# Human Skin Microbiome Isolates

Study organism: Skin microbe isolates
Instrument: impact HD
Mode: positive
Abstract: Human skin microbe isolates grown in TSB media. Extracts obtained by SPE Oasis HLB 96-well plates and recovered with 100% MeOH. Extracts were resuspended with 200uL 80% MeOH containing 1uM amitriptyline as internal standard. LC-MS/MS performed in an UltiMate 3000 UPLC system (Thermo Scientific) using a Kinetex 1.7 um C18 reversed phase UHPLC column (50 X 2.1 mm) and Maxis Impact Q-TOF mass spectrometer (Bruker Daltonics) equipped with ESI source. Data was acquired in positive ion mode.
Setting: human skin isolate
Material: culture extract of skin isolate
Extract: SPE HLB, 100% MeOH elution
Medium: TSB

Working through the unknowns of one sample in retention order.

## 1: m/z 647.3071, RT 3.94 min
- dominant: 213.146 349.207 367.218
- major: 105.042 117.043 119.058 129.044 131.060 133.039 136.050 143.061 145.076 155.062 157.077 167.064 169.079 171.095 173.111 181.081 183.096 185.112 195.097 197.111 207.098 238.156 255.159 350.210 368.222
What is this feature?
By mass alone: 145.076 C9H9N2+, 133.039 C7H5N2O+, 129.044 C8H5N2+. Formula: undetermined. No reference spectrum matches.

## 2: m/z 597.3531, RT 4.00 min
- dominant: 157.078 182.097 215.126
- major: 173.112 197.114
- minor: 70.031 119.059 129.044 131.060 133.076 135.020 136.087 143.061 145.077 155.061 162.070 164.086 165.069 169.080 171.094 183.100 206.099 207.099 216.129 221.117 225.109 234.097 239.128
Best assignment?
By mass alone: 155.061 C10H7N2+, 136.087 C7H10N3+, 133.076 C8H9N2+, 131.060 C8H7N2+, 129.044 C8H5N2+. Formula: undetermined. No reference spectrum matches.

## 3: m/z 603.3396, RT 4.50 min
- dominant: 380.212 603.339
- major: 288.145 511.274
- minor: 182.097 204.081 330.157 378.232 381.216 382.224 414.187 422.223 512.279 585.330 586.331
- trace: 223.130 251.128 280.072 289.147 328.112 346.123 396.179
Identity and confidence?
Formula: undetermined. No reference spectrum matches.

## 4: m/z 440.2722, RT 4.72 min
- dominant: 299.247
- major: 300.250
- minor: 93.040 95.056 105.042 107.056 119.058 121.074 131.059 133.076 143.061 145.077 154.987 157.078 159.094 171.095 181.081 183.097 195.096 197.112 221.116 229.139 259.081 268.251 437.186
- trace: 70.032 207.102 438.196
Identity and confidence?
By mass alone: 143.061 C9H7N2+, 133.076 C8H9N2+. Formula: undetermined. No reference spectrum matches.

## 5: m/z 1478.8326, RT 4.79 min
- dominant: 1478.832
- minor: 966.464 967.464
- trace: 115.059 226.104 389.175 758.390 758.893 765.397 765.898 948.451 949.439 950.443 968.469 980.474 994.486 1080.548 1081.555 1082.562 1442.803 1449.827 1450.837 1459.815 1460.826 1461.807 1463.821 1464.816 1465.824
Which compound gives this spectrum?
Neutral losses: NH3 to 1461.807, CO to 1450.837. Formula: undetermined. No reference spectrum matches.
